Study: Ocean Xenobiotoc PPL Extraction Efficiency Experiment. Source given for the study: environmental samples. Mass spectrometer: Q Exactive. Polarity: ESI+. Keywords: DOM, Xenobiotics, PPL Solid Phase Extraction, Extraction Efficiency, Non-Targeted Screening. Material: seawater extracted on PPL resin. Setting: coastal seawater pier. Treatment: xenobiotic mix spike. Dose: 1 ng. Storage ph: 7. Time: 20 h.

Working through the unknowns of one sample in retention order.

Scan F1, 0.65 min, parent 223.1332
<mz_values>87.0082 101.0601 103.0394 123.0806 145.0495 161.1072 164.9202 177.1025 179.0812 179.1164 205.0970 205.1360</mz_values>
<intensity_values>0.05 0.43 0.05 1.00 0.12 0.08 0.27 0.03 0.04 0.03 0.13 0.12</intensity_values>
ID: Best ion formula, uncertain: C13H19O3+. This spectrum alone may not be enough to confirm it.
Peak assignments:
103.0394: C4H7O3+
101.0601: C5H9O2+
87.0082: C3H3O3+

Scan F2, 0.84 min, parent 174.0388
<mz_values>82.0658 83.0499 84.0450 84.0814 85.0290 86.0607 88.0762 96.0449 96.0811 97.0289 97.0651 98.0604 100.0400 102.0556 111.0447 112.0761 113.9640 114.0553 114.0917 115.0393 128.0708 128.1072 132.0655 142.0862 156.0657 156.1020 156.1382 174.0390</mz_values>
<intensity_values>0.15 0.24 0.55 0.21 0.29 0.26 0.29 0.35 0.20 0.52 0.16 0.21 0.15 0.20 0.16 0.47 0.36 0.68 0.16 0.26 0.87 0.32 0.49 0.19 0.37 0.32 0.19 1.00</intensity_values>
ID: Best ion formula, uncertain: C5H5N5NaO+. This ion alone may not settle the call. Much of the strong signal is not assigned to this ion.

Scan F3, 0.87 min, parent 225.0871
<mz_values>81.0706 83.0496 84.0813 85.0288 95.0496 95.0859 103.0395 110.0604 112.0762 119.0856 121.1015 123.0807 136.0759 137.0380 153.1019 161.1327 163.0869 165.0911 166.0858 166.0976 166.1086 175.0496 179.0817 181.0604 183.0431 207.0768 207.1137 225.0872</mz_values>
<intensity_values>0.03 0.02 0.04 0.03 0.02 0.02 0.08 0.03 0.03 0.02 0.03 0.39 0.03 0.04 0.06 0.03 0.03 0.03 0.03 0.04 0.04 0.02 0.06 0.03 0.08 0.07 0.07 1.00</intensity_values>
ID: Best ion formula, uncertain: C10H13N2O4+.
Peak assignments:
225.0872: precursor
207.0768: C10H11N2O3+ (loss of H2O)
181.0604: C8H9N2O3+ (loss of C2H4O)
179.0817: C9H11N2O2+ (loss of CH2O2)
175.0496: C9H7N2O2+ (loss of CH6O2)
166.0858: C9H12NO2+ (loss of CHNO2)
163.0869: C9H11N2O+ (loss of CH2O3)
153.1019: C8H13N2O+ (loss of C2O3)
136.0759: C8H10NO+ (loss of C2H3NO3)
119.0856: C9H11+
112.0762: C6H10NO+
110.0604: C6H8NO+
103.0395: C4H7O3+
95.0859: C7H11+
95.0496: C6H7O+
85.0288: C4H5O2+
84.0813: C5H10N+
83.0496: C5H7O+
81.0706: C6H9+

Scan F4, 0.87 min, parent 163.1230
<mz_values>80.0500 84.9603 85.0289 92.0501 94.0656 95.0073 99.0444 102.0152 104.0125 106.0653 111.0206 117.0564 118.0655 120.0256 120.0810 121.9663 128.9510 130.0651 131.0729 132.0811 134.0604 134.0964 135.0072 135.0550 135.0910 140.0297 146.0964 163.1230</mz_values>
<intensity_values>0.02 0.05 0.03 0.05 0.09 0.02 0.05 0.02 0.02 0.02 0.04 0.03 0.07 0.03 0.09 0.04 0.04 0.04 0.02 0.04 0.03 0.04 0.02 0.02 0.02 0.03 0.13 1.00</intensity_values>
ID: [M+H]+ of C10H14N2; best candidate, uncertain: Anabasine, c1cncc(C2CCCCN2)c1. Class: Pyridines and derivatives.
Structure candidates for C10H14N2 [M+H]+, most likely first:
Anabasine, c1cncc(C2CCCCN2)c1: 0.57
not listed: 0.43
Peak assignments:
163.1230: precursor
146.0964: C10H12N+ (loss of NH3)
135.0910: C8H11N2+ (loss of C2H4)
134.0964: C9H12N+ (loss of CH3N)
132.0811: C9H10N+ (loss of CH5N)
131.0729: C9H9N+•
120.0810: C8H10N+ (loss of C2H5N)
118.0655: C8H8N+ (loss of C2H7N)
106.0653: C7H8N+ (loss of C3H7N)
94.0656: C6H8N+ (loss of C4H7N)
92.0501: C6H6N+ (loss of C4H9N)
80.0500: C5H6N+ (loss of C5H9N)

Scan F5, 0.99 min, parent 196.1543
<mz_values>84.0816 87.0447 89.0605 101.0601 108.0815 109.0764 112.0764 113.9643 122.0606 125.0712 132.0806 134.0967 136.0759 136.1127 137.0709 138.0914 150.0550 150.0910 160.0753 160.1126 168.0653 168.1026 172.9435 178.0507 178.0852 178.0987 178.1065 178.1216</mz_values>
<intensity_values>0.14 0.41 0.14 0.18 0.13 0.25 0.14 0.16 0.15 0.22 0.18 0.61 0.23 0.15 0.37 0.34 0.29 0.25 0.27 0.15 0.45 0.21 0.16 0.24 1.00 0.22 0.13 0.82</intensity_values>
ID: Best ion formula, uncertain: C8H22NO4+. This spectrum alone may not be enough to confirm it.

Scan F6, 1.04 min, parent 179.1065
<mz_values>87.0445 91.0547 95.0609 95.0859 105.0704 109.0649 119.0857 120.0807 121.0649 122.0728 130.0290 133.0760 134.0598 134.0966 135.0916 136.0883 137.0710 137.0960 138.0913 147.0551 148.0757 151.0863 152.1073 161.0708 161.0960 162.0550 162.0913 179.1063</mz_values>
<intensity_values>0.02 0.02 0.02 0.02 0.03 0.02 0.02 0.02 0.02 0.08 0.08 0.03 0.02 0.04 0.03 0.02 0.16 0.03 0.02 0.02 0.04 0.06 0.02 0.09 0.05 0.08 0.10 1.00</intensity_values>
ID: Losses from the precursor: H2O to 161.0960, C2H2O to 137.0960, C2H4O2 to 119.0857. Low-mass fragments fit 161.0960 C11H13O+, 148.0757 C9H10NO+, 138.0913 C8H12NO+, 137.0960 C9H13O+, 137.0710 C7H9N2O+, 135.0916 C8H11N2+, 134.0966 C9H12N+, 133.0760 C8H9N2+, 121.0649 C8H9O+, 120.0807 C8H10N+, 119.0857 C9H11+, 109.0649 C7H9O+, 105.0704 C8H9+, 95.0859 C7H11+, 91.0547 C7H7+, 87.0445 C4H7O2+.

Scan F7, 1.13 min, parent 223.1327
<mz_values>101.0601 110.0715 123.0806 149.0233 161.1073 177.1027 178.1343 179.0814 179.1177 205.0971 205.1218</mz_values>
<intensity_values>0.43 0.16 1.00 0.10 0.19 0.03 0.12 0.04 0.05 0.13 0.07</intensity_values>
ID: Best ion formula, uncertain: C13H19O3+. This ion alone may not settle the call.
Peak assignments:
205.1218: C13H17O2+ (loss of H2O)
101.0601: C5H9O2+

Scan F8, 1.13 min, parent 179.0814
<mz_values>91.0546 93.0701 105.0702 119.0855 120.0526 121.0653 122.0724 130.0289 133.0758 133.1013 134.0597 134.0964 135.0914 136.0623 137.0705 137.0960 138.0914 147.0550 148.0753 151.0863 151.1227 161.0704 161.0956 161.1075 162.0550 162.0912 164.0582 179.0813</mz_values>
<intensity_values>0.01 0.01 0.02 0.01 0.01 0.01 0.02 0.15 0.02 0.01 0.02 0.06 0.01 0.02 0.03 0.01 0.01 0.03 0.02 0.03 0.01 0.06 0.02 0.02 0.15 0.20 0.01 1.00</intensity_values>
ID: The ion is C9H11N2O2+.
Peak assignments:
179.0813: precursor
162.0550: C9H8NO2+ (loss of NH3)
161.0704: C9H9N2O+ (loss of H2O)
151.0863: C8H11N2O+ (loss of CO)
147.0550: C8H7N2O+ (loss of CH4O)
137.0705: C7H9N2O+ (loss of C2H2O)
135.0914: C8H11N2+ (loss of CO2)
134.0597: C8H8NO+ (loss of CH3NO)
133.0758: C8H9N2+ (loss of CH2O2)
121.0653: C8H9O+ (loss of CH2N2O)
105.0702: C8H9+ (loss of CH2N2O2)
93.0701: C7H9+ (loss of C2H2N2O2)
91.0546: C7H7+ (loss of C2H4N2O2)
